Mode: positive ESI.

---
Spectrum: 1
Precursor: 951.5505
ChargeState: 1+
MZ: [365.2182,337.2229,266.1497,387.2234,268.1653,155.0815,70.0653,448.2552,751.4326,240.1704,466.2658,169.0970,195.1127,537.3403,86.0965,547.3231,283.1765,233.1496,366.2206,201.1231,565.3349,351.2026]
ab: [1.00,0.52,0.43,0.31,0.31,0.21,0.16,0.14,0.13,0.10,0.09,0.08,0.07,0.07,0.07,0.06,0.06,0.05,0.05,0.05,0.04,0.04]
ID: By mass alone: 169.0970 C8H13N2O2+, 155.0815 C7H11N2O2+, 86.0965 C5H12N+, 70.0653 C4H8N+. Possible markers: 70.0653 (proline immonium). No confident formula. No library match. RT = 198 s

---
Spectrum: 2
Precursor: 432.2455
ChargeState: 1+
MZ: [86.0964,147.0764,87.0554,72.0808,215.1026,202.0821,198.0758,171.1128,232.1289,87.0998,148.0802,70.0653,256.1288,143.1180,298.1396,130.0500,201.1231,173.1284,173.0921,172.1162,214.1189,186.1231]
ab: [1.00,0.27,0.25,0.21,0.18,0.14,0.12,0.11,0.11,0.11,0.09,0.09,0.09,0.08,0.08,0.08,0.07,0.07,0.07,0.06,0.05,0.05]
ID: C18H34N5O7+; most likely C18H33N5O7 as [M+H]+. No structure assigned. Likely class: Polypeptides. A better scan would help confirm this. RT = 152 s

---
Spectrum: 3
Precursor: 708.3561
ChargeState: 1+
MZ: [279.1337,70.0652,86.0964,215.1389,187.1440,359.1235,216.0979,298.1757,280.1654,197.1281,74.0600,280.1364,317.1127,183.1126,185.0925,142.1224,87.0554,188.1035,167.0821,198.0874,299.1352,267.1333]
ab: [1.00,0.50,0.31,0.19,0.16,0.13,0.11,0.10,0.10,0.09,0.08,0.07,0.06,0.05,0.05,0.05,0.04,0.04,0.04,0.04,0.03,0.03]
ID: Ion formula probably C32H50N7O11+. Another ion of the same compound would help confirm this. RT = 166 s

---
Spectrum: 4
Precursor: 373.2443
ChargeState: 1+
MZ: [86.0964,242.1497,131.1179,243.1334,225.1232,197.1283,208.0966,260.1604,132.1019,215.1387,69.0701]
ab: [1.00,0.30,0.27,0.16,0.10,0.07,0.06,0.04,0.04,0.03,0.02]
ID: [M+H]+ of C17H32N4O5; a weak lead is Gln-Leu-Ile, CCC(C)C(NC(=O)C(CC(C)C)NC(=O)C(N)CCC(N)=O)C(=O)O or something close to it. RT = 190 s

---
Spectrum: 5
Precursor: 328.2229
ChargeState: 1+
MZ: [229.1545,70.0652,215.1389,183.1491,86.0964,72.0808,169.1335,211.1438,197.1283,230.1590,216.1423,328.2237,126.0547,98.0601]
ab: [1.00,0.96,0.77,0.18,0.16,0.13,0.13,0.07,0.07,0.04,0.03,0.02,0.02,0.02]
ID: [M+H]+ of C16H29N3O4; a weak lead is Diprotin B, CC(C)CC(NC(=O)C1CCCN1C(=O)C(N)C(C)C)C(=O)O or something close to it. Likely class: Carboxylic acids and derivatives. RT = 181 s.
Structure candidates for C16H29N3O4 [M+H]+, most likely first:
  30% Diprotin B, CC(C)CC(NC(=O)C1CCCN1C(=O)C(N)C(C)C)C(=O)O
  11% CCC(C)C(NC(=O)C1CCCN1C(=O)C(N)C(C)C)C(=O)O
  59% something else

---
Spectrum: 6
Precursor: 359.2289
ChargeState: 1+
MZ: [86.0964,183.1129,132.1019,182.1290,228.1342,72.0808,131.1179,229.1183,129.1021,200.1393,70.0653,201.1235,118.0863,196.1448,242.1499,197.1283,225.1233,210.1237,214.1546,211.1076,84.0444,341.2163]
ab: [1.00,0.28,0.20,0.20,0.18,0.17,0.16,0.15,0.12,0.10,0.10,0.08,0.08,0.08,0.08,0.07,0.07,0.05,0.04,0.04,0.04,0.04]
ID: [M+H]+ of C16H30N4O5; a weak lead is Gln-Val-Leu, CC(C)CC(NC(=O)C(NC(=O)C(N)CCC(N)=O)C(C)C)C(=O)O or something close to it. RT = 172 s.
Structure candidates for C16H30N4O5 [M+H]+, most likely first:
  33% Gln-Val-Leu, CC(C)CC(NC(=O)C(NC(=O)C(N)CCC(N)=O)C(C)C)C(=O)O
  12% Gln-Val-Ile, CCC(C)C(NC(=O)C(NC(=O)C(N)CCC(N)=O)C(C)C)C(=O)O
  55% something else

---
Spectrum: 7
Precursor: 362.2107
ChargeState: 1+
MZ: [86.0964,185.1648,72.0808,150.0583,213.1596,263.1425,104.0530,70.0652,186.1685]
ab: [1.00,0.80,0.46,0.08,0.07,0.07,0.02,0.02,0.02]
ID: C16H32N3O4S+; most likely C16H31N3O4S as [M+H]+. No structure assigned. Likely class: Polypeptides. RT = 181 s.
Structure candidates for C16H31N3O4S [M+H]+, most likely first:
  19% Ile-Val-Met, CCC(C)C(N)C(=O)NC(C(=O)NC(CCSC)C(=O)O)C(C)C
  5% Leu-Val-Met, CSCCC(NC(=O)C(NC(=O)C(N)CC(C)C)C(C)C)C(=O)O
  4% Val-Ile-Met, CCC(C)C(NC(=O)C(N)C(C)C)C(=O)NC(CCSC)C(=O)O
  72% something else

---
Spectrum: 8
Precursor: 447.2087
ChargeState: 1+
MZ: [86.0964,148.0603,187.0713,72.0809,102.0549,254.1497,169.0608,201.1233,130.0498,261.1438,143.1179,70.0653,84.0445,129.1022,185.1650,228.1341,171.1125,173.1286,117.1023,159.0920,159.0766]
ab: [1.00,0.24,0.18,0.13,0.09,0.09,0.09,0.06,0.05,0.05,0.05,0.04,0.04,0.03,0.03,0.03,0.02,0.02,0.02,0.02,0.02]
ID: C18H31N4O9+; most likely C18H30N4O9 as [M+H]+. No structure assigned. A better scan would help confirm this. RT = 144 s.
Structure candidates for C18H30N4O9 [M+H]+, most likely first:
  9% CCC(C)C(N)C(=O)NC(CCC(=O)O)C(=O)NC(CCC(=O)O)C(=O)NCC(=O)O (in silico)
  3% CC(C)CC(N)C(=O)NC(CCC(=O)O)C(=O)NC(CCC(=O)O)C(=O)NCC(=O)O (in silico)
  88% something else

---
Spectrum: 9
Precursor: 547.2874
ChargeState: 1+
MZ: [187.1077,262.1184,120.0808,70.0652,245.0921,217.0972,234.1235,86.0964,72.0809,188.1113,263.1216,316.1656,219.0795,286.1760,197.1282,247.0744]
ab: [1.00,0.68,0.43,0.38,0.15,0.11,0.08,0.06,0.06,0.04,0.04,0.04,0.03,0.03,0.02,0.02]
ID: C26H39N6O7+; most likely C26H38N6O7 as [M+H]+. No structure assigned. Likely class: Polypeptides. A better scan would help confirm this. RT = 186 s

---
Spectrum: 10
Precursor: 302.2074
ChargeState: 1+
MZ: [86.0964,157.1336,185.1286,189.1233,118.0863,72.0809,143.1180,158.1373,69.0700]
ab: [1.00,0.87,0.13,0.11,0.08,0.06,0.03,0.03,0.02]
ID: Assigned ions: 157.1336 C8H17N2O+, 86.0964 C5H12N+. [M+H]+ of C14H27N3O4; a weak lead is Ala-Ile-Val, CCC(C)C(NC(=O)C(C)N)C(=O)NC(C(=O)O)C(C)C or something close to it. RT = 172 s.
Structure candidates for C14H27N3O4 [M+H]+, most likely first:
  59% Ala-Ile-Val, CCC(C)C(NC(=O)C(C)N)C(=O)NC(C(=O)O)C(C)C
  6% Ala-Leu-Val, CC(C)CC(NC(=O)C(C)N)C(=O)NC(C(=O)O)C(C)C
  35% something else

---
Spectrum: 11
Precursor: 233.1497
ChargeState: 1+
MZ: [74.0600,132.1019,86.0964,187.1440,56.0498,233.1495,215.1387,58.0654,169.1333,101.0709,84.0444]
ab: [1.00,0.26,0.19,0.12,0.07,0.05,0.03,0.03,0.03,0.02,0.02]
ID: Losses from the precursor: CH2O2 to 187.1440. Fragment formulas: 187.1440 C9H19N2O2+, 132.1019 C6H14NO2+, 86.0964 C5H12N+, 74.0600 C3H8NO+, 56.0498 C3H6N+. C10H21N2O4+; most likely C10H20N2O4 as [M+H]+. No structure assigned. Likely class: Carboxylic acids and derivatives. RT = 145 s.
Structure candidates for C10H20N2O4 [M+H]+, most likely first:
  30% Threonylleucine, CC(C)CC(NC(=O)C(N)C(C)O)C(=O)O
  10% Thr-Ile, CCC(C)C(NC(=O)C(N)C(C)O)C(=O)O
  60% something else

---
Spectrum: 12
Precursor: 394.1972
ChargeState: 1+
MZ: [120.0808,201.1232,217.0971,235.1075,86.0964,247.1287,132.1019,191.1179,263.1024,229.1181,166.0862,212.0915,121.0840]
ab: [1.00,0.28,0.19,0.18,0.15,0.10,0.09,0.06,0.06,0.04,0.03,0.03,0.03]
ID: C19H28N3O6+; most likely C19H27N3O6 as [M+H]+. No structure assigned. Likely class: Polypeptides. RT = 206 s.
Structure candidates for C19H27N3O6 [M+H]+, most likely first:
  19% Phe-Asp-Ile, CCC(C)C(NC(=O)C(CC(=O)O)NC(=O)C(N)Cc1ccccc1)C(=O)O
  13% Phe-Asp-Leu, CC(C)CC(NC(=O)C(CC(=O)O)NC(=O)C(N)Cc1ccccc1)C(=O)O
  68% something else

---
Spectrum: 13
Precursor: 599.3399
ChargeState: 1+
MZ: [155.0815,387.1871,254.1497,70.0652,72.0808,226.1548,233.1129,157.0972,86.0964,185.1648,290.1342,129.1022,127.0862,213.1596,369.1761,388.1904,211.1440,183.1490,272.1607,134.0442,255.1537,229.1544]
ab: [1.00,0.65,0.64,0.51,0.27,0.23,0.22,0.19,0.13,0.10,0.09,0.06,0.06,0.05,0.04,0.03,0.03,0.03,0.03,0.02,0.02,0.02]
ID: C27H47N6O9+; most likely C27H46N6O9 as [M+H]+. No structure assigned. RT = 183 s.
Structure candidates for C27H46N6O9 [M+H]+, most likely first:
  22% CC(NC(=O)C(NC(=O)OC(C)(C)C)C(C)C)C(=O)N1CCCC1C(=O)NCC(=O)NC(C(=O)NCC(=O)O)C(C)C
  5% CCC(C)C(NC(=O)CNC(=O)C1CCCN1C(=O)C(N)C(C)C)C(=O)NC(CC(=O)O)C(=O)NC(C(=O)O)C(C)C (in silico)
  73% something else

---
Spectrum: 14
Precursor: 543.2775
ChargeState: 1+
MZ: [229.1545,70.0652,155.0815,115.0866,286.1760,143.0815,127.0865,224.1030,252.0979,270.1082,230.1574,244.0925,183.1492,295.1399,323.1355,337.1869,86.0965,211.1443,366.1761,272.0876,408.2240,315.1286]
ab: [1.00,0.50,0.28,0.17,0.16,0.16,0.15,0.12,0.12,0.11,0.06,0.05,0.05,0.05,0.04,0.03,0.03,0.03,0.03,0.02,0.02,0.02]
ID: By mass alone: 155.0815 C7H11N2O2+, 143.0815 C6H11N2O2+, 127.0865 C6H11N2O+, 115.0866 C5H11N2O+, 70.0652 C4H8N+. Possible markers: 70.0652 (proline immonium). Formula candidates: C23H39N6O9+ 0.12. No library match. RT = 173 s

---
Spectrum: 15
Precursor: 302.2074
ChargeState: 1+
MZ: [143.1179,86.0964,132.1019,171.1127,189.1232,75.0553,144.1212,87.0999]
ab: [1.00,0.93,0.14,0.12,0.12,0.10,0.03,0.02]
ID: Assigned ions: 189.1232 C8H17N2O3+, 171.1127 C8H15N2O2+, 143.1179 C7H15N2O+, 132.1019 C6H14NO2+, 86.0964 C5H12N+, 75.0553 C2H7N2O+. [M+H]+ of C14H27N3O4; a weak lead is Gly-Leu-Ile, CCC(C)C(NC(=O)C(CC(C)C)NC(=O)CN)C(=O)O or something close to it. RT = 194 s.
Structure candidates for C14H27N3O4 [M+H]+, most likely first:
  17% Gly-Ile-Ile, CCC(C)C(NC(=O)C(NC(=O)CN)C(C)CC)C(=O)O
  5% Gly-Leu-Ile, CCC(C)C(NC(=O)C(CC(C)C)NC(=O)CN)C(=O)O
  4% Gly-Ile-Leu, CCC(C)C(NC(=O)CN)C(=O)NC(CC(C)C)C(=O)O
  74% something else

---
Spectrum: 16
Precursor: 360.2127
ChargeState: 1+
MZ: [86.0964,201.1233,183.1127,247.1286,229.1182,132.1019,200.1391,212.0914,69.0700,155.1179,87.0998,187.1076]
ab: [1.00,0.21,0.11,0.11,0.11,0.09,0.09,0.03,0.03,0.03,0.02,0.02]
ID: [M+H]+ of C16H29N3O6; a weak lead is Leu-Asp-Ile, CCC(C)C(NC(=O)C(CC(=O)O)NC(=O)C(N)CC(C)C)C(=O)O or something close to it. RT = 191 s.
Structure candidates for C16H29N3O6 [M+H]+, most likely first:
  13% Ile-Asp-Ile, CCC(C)C(N)C(=O)NC(CC(=O)O)C(=O)NC(C(=O)O)C(C)CC
  8% Leu-Asp-Ile, CCC(C)C(NC(=O)C(CC(=O)O)NC(=O)C(N)CC(C)C)C(=O)O
  6% Ile-Asp-Leu, CCC(C)C(N)C(=O)NC(CC(=O)O)C(=O)NC(CC(C)C)C(=O)O
  6% Leu-Asp-Leu, CC(C)CC(N)C(=O)NC(CC(=O)O)C(=O)NC(CC(C)C)C(=O)O
  67% something else

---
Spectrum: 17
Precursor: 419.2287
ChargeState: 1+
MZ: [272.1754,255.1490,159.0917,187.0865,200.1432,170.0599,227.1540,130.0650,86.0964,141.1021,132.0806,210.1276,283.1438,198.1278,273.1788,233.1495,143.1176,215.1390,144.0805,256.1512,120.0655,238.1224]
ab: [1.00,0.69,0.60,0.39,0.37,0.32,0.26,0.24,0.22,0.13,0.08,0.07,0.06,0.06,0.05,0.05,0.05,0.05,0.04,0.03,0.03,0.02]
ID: Peaks explained: 272.1754 C16H22N3O+, 255.1490 C16H19N2O+, 200.1432 C14H18N+, 187.0865 C11H11N2O+, 170.0599 C11H8NO+, 159.0917 C10H11N2+. [M+H]+ of C21H30N4O5; a weak lead is CCC(C)C(NC(=O)C(N)Cc1c[nH]c2ccccc12)C(=O)NC(C(=O)O)C(C)O or something close to it. RT = 192 s

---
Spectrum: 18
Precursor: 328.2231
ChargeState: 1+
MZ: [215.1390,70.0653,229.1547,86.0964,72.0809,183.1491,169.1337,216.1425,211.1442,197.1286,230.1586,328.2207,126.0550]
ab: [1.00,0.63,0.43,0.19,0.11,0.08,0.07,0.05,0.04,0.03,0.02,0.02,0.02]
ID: Fragments: 215.1390 C10H19N2O3+, 70.0653 C4H8N+. [M+H]+ of C16H29N3O4; a weak lead is CCC(C)C(NC(=O)C1CCCN1C(=O)C(N)C(C)C)C(=O)O or something close to it. RT = 175 s.
Structure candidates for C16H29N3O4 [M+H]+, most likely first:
  28% Ile-Pro-Val, CCC(C)C(N)C(=O)N1CCCC1C(=O)NC(C(=O)O)C(C)C
  10% Leu-Pro-Val, CC(C)CC(N)C(=O)N1CCCC1C(=O)NC(C(=O)O)C(C)C
  3% CCC(C)C(NC(=O)C1CCCN1C(=O)C(N)C(C)C)C(=O)O
  59% something else

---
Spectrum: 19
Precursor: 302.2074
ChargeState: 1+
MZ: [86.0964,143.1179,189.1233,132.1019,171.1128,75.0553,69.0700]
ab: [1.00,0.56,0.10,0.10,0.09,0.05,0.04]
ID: [M+H]+ of C14H27N3O4; a weak lead is Gly-Leu-Ile, CCC(C)C(NC(=O)C(CC(C)C)NC(=O)CN)C(=O)O or something close to it. RT = 189 s.
Structure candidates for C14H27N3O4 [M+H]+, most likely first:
  17% Gly-Ile-Ile, CCC(C)C(NC(=O)C(NC(=O)CN)C(C)CC)C(=O)O
  5% Gly-Leu-Ile, CCC(C)C(NC(=O)C(CC(C)C)NC(=O)CN)C(=O)O
  4% Gly-Ile-Leu, CCC(C)C(NC(=O)CN)C(=O)NC(CC(C)C)C(=O)O
  74% something else

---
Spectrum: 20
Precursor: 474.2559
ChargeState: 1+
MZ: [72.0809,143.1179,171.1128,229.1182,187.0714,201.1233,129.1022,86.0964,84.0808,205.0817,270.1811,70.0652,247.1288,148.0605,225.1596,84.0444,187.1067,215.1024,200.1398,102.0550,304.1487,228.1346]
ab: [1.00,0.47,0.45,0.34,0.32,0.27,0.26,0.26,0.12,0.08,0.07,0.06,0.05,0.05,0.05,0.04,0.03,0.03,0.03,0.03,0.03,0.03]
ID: C20H36N5O8+; most likely C20H35N5O8 as [M+H]+. No structure assigned. Likely class: Polypeptides. A better scan would help confirm this. RT = 159 s

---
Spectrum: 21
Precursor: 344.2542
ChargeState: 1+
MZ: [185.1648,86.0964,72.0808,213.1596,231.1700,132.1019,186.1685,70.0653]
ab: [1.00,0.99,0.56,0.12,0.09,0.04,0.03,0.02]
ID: [M+H]+ of C17H33N3O4; a weak lead is Val-Leu-Ile, CCC(C)C(NC(=O)C(CC(C)C)NC(=O)C(N)C(C)C)C(=O)O or something close to it. Likely class: Polypeptides. RT = 207 s.
Structure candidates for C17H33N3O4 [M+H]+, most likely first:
  6% Val-Ile-Ile, CCC(C)C(NC(=O)C(NC(=O)C(N)C(C)C)C(C)CC)C(=O)O
  4% Val-Ile-Leu, CCC(C)C(NC(=O)C(N)C(C)C)C(=O)NC(CC(C)C)C(=O)O
  3% Val-Leu-Ile, CCC(C)C(NC(=O)C(CC(C)C)NC(=O)C(N)C(C)C)C(=O)O
  87% something else

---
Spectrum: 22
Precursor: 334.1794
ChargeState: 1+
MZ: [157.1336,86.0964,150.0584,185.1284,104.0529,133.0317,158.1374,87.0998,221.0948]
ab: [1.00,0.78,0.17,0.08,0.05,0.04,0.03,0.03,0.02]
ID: Assigned ions: 185.1284 C9H17N2O2+, 157.1336 C8H17N2O+, 150.0584 C5H12NO2S+, 133.0317 C5H9O2S+, 104.0529 C4H10NS+, 86.0964 C5H12N+. [M+H]+ of C14H27N3O4S; a weak lead is Ala-Leu-Met, CSCCC(NC(=O)C(CC(C)C)NC(=O)C(C)N)C(=O)O or something close to it. RT = 173 s.
Structure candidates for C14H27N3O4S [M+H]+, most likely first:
  20% Ala-Leu-Met, CSCCC(NC(=O)C(CC(C)C)NC(=O)C(C)N)C(=O)O
  12% Ala-Ile-Met, CCC(C)C(NC(=O)C(C)N)C(=O)NC(CCSC)C(=O)O
  68% something else

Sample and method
Source given for the study: Mammalia
Acquired on: Q Exactive
Preparation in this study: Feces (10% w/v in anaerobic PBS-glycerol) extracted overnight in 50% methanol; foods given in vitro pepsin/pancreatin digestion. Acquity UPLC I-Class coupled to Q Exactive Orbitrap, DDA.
Sample: method: LC-MS/MS, Q Exactive, DDA; material: in vitro digested food; extract: 50% methanol
Study: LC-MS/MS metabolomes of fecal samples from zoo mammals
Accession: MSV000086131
